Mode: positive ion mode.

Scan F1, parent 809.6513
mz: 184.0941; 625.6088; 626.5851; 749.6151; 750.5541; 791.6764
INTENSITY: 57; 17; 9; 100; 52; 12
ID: Ion formula probably C47H90N2O6P+. A better scan would help confirm this. It comes off at 1267 s.

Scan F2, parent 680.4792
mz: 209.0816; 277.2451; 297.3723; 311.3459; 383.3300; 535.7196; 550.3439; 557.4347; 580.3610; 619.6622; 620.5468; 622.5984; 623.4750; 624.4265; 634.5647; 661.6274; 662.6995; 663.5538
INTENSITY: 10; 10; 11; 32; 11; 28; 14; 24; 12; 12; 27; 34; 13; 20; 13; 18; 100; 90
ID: Ion formula probably C42H67NO4P+. Another ion of the same compound would help confirm this. Some main peaks are unassigned, so the spectrum may be mixed. It comes off at 1272 s.

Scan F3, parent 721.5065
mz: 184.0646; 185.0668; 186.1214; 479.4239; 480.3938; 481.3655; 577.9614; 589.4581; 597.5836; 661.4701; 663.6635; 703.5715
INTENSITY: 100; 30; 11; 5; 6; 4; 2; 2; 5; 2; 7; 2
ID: Ion formula probably C38H73O12+. A better scan would help confirm this. Some main peaks are unassigned, so the spectrum may be mixed. It comes off at 1274 s.

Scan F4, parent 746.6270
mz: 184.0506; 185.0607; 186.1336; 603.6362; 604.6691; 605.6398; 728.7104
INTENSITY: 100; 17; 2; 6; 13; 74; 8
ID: Ion formula probably C42H86N2O6P+. The selected precursor is its M+1 isotope peak. It comes off at 1276 s.

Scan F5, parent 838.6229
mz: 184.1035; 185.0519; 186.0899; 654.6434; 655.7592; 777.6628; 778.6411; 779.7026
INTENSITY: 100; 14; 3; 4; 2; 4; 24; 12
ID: Ion formula probably C48H87NO8P+. The selected precursor is its M+2 isotope peak. It comes off at 1282 s.

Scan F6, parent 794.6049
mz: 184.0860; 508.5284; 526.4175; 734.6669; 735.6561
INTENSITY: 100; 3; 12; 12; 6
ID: Ion formula probably C46H85NO7P+. A better scan would help confirm this. It comes off at 1288 s.

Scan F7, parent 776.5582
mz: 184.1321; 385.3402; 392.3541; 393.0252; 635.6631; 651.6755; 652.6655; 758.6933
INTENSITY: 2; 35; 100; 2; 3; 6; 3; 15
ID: The ion is C45H79NO7P+. Likely class: Glycerophospholipids. A better scan would help confirm this. It comes off at 1289 s.
Peaks: 392.3541: C25H46NO2+

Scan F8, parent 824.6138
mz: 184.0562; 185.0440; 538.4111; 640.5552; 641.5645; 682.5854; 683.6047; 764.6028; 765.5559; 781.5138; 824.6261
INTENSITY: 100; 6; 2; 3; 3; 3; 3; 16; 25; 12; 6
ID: The ion is C47H87NO8P+. A better scan would help confirm this. It comes off at 1294 s.

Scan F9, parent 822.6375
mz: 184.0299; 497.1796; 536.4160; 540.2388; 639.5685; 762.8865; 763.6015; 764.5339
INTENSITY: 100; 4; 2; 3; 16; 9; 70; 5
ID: Ion formula probably C48H89NO7P+. A better scan would help confirm this. It comes off at 1299 s.
Peaks: 763.6015: C46H84O6P+; 639.5685: C43H75O3+

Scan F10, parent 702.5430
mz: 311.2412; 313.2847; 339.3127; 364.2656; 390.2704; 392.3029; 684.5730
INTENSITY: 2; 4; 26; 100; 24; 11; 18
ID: The ion is C39H77NO7P+. A better scan would help confirm this. It comes off at 1307 s.

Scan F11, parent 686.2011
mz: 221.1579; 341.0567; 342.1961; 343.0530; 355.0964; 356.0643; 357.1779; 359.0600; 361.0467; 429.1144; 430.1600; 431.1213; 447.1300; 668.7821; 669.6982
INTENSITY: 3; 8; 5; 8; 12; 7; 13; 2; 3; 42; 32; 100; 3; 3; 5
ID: Likely siloxane background ion. A better scan would help confirm this. It comes off at 1307 s.

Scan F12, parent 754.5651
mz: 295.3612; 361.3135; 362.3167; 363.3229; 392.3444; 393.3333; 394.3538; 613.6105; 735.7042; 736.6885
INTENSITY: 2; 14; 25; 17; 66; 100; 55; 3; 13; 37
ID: Ion formula probably C43H79NO7P+. The selected precursor is its M+2 isotope peak. It comes off at 1311 s.

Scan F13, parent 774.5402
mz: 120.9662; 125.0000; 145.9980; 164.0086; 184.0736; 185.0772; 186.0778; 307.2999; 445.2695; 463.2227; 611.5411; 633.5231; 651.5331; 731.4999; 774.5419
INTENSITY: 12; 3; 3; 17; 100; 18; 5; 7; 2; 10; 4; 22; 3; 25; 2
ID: Ion formula probably C43H78NNaO7P+. A better scan would help confirm this. It comes off at 1311 s.
Peaks: 774.5419: precursor; 731.4999: C41H73NaO7P+; 463.2227: C23H37NaO6P+; 307.2999: C21H39O+; 164.0086: C2H8NNaO4P+

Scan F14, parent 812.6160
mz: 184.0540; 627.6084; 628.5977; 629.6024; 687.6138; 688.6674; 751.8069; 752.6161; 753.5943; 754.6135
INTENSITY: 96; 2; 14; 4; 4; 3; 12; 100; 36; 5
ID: Ion formula probably C46H87NO8P+. It comes off at 1313 s.

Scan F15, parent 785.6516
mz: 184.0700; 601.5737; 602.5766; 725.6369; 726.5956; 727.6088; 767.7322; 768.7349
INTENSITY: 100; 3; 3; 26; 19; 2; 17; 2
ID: The ion is C45H90N2O6P+. It comes off at 1316 s.

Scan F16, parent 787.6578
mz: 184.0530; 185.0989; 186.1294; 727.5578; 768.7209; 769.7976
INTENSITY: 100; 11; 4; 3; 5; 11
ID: Probably SM 40:2;O2, C45H89N2O6P, as [M+H]+. The selected precursor is its M+2 isotope peak. It comes off at 1318 s.

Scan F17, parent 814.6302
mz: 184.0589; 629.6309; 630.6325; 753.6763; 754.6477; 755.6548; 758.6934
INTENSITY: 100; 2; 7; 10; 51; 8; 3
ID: The ion is C46H89NO8P+. A better scan would help confirm this. It comes off at 1322 s.

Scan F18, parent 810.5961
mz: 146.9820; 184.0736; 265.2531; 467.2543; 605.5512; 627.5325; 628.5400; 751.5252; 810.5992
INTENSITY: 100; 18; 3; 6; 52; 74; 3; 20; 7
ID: Ion formula probably C44H86NNaO8P+. A better scan would help confirm this. It comes off at 1324 s.
Peaks: 810.5992: precursor; 751.5252: C41H77NaO8P+; 605.5512: C39H73O4+; 467.2543: C23H41NaO6P+; 146.9820: C2H5NaO4P+

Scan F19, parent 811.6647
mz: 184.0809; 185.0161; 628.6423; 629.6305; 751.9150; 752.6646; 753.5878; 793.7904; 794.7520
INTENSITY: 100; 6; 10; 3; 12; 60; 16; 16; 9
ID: Ion formula probably C47H92N2O6P+. A better scan would help confirm this. It comes off at 1325 s.

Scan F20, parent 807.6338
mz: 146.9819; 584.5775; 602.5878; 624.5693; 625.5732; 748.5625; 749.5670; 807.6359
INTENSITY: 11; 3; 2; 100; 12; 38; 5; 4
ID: A weak lead: SM 40:2;O2, C45H89N2O6P, [M+Na]+. It comes off at 1334 s.
Peaks: 807.6359: precursor; 748.5625: C42H80NNaO6P+; 146.9819: C2H5NaO4P+

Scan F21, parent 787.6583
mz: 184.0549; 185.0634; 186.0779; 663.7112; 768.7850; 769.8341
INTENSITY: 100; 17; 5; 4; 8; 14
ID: Ion formula probably C45H90N2O6P+. The selected precursor is its M+2 isotope peak. It comes off at 1341 s.

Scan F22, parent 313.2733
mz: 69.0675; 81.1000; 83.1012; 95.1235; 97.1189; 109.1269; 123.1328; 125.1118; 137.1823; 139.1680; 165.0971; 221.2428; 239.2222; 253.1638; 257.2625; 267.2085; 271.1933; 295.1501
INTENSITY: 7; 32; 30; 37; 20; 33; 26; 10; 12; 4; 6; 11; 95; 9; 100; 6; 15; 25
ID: The ion is C19H37O3+. A better scan would help confirm this. Some main peaks are unassigned, so the spectrum may be mixed. It comes off at 1346 s.

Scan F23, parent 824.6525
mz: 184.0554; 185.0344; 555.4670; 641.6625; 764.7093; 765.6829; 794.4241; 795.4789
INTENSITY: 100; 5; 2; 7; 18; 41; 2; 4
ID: Ion formula probably C48H91NO7P+. A better scan would help confirm this. Some main peaks are unassigned, so the spectrum may be mixed. It comes off at 1346 s.

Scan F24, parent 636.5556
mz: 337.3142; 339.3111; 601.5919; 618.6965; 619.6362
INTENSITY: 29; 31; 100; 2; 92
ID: Ion formula probably C39H74NO5+. A better scan would help confirm this. Some main peaks are unassigned, so the spectrum may be mixed. It comes off at 1347 s.

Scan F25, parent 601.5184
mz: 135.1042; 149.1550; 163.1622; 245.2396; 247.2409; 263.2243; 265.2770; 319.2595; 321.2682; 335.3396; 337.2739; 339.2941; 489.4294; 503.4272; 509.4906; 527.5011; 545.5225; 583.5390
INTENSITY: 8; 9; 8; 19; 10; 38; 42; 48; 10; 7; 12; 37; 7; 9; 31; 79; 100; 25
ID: Ion formula probably C39H69O4+. A better scan would help confirm this. Some main peaks are unassigned, so the spectrum may be mixed. It comes off at 1348 s.

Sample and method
Acquired on: LTQ Velos ETD
Sample metadata: run type: pooled QC; method: LC-MS/MS lipidomics positive mode
Project: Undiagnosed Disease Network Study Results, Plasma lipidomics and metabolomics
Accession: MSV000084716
